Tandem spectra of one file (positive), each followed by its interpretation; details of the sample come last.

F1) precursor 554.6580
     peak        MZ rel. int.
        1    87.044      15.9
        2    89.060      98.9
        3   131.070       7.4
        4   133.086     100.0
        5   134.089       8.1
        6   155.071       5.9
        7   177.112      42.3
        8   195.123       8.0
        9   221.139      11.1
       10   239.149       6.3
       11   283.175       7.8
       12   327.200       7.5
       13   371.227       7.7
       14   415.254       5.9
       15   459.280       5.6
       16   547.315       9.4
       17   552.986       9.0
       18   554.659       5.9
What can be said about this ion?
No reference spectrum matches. No confident formula. Small ions: 89.060 C4H9O2+, 87.044 C4H7O2+. Often a marker: 89.060 (polyethylene glycol unit); isomers are possible. It comes off at 745 s.

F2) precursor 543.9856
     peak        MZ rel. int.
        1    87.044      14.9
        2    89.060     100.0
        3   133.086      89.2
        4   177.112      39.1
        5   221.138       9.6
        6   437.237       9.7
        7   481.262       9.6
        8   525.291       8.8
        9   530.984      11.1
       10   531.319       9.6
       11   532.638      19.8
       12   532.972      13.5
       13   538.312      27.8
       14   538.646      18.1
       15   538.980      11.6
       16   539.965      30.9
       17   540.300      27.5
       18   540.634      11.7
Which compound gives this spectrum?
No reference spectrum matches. No confident formula. Small ions: 89.060 C4H9O2+, 87.044 C4H7O2+. Often a marker: 89.060 (polyethylene glycol unit); isomers are possible. It comes off at 745 s.

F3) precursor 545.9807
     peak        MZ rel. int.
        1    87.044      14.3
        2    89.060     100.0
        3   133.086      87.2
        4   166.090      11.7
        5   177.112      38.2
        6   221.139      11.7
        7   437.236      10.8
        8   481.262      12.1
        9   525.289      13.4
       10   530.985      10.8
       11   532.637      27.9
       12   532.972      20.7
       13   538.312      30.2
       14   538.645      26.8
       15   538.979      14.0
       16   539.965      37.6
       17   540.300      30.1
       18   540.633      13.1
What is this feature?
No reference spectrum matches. No confident formula. Small ions: 89.060 C4H9O2+, 87.044 C4H7O2+. Often a marker: 89.060 (polyethylene glycol unit); isomers are possible. It comes off at 746 s.

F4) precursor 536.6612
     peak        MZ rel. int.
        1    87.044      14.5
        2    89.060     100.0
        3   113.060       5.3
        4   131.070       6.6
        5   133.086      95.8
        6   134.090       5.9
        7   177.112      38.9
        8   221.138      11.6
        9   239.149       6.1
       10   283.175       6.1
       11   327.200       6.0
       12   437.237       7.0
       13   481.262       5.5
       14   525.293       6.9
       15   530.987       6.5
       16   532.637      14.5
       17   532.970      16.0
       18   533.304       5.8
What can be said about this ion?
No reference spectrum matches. No confident formula. Small ions: 89.060 C4H9O2+, 87.044 C4H7O2+. Often a marker: 89.060 (polyethylene glycol unit); isomers are possible. It comes off at 746 s.

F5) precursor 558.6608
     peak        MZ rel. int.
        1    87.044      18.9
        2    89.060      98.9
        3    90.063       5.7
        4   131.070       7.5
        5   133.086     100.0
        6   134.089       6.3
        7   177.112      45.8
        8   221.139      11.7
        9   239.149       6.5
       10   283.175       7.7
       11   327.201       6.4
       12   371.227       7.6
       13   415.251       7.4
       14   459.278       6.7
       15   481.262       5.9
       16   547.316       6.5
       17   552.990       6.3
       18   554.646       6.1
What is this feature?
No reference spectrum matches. No confident formula. Small ions: 89.060 C4H9O2+, 87.044 C4H7O2+. Often a marker: 89.060 (polyethylene glycol unit); isomers are possible. It comes off at 747 s.

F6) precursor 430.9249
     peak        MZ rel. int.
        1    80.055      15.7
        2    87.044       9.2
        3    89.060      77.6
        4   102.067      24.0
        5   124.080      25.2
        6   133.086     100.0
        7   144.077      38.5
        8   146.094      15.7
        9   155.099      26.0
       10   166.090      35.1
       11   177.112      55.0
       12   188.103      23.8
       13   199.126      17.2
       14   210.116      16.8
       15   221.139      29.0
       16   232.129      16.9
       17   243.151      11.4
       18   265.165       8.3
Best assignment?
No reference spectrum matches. No confident formula. Small ions: 89.060 C4H9O2+, 87.044 C4H7O2+. Often a marker: 89.060 (polyethylene glycol unit); isomers are possible. It comes off at 748 s.

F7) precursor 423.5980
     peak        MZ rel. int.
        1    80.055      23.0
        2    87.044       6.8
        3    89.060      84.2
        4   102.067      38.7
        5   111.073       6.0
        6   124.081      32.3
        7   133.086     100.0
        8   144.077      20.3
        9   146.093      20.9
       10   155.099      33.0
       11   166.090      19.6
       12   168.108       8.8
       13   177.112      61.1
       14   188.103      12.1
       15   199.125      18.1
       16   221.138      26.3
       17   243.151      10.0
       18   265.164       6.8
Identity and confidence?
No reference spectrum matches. No confident formula. Small ions: 89.060 C4H9O2+, 87.044 C4H7O2+. Often a marker: 89.060 (polyethylene glycol unit); isomers are possible. It comes off at 749 s.

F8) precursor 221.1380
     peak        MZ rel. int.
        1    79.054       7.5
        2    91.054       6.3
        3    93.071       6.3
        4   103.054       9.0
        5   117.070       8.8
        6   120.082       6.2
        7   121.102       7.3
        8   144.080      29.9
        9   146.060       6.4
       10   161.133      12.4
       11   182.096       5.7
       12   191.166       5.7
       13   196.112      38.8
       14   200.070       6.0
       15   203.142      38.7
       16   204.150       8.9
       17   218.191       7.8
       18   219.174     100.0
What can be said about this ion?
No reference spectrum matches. No confident formula. Small ions: 161.133 C12H17+, 121.102 C9H13+, 117.070 C9H9+, 103.054 C8H7+, 93.071 C7H9+. It comes off at 749 s.

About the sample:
Organism: Xenorhabdus eapokensis
MS platform: impact
Study design: Crude butanol extract of Xenorhabdus eapokensis grown with Amberlite XAD-16 resin, screened by LC-MS/MS for tilivalline and analogs. The single run is analysed in a GNPS molecular network.
Run details: method: UPLC-ESI-qTOF Impact II, positive mode; material: bacterial culture extract; extract: n-butanol extract of XAD-16 resin
Data set: Xenorhabdus eapokensis
Repository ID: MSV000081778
